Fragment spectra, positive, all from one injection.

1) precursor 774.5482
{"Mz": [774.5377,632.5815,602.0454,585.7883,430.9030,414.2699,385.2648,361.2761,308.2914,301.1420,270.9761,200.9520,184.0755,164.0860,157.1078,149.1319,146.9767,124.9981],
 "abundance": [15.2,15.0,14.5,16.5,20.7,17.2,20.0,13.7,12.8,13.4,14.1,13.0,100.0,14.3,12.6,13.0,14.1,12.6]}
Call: Ion formula probably C45H77NO7P+. Retention time: 531 s.

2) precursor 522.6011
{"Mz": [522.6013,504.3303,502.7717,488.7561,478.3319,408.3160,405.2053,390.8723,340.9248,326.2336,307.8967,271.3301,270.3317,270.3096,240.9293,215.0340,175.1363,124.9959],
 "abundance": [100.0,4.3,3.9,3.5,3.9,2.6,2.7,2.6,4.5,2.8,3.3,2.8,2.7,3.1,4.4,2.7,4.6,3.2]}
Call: Ion formula probably C36H76N+. Retention time: 533 s.

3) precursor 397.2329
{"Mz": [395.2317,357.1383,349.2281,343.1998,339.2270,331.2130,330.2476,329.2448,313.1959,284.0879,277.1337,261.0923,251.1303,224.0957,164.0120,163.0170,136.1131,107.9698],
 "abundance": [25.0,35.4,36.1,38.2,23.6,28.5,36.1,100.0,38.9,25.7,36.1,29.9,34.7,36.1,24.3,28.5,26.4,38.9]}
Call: Neutral losses: CH4S to 349.2281, 3 H2O to 343.1998. Retention time: 534 s.

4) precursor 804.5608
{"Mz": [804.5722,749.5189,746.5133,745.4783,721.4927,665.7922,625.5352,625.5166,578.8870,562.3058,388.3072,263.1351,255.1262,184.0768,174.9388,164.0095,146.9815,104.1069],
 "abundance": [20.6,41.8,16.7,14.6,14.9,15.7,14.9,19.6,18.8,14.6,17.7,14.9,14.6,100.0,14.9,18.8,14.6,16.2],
 "annotation": ["","","C43H73NO7P+ loss of C3H6O","","","","","","","C31H47O7P+•","C21H42NO5+","","C16H17NO2+•","C12H10NO+","","","","C5H14NO+"]}
Call: C46H79NO8P+; most likely C46H78NO8P as [M+H]+. No structure assigned. Retention time: 535 s.

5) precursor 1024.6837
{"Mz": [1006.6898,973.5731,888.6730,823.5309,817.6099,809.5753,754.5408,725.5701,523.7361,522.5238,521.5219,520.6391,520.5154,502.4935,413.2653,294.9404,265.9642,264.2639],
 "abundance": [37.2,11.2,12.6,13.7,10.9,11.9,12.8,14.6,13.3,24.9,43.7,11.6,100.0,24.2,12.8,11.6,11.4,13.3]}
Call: C52H98NO18+; most likely C52H97NO18 as [M+H]+. No structure assigned. Much of the strong signal is not assigned to this ion. Retention time: 541 s.

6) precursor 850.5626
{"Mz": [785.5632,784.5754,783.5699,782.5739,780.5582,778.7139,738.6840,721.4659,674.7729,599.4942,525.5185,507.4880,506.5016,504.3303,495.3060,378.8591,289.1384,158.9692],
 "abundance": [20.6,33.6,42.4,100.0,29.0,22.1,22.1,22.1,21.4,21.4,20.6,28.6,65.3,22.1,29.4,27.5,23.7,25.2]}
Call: Ion formula probably C45H82NNaO10P+. Another ion of the same compound would help confirm this. Retention time: 542 s.

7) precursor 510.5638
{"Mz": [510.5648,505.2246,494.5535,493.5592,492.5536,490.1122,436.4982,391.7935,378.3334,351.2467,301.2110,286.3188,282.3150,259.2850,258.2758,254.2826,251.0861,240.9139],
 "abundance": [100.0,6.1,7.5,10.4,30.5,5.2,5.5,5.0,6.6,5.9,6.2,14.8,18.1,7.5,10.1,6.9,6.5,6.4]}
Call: Ion formula probably C34H72NO+. Retention time: 546 s.

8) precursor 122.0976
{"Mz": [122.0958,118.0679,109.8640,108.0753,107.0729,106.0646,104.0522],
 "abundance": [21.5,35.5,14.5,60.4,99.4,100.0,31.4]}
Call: The ion is C8H12N+. This scan alone may not settle the call. Retention time: 548 s.

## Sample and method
Sample origin: Homo sapiens
Instrument: maXis
Preparation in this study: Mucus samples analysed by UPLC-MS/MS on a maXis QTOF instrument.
Run details: material: lung mucus (sputum)
Data set: CF sinusitis samples
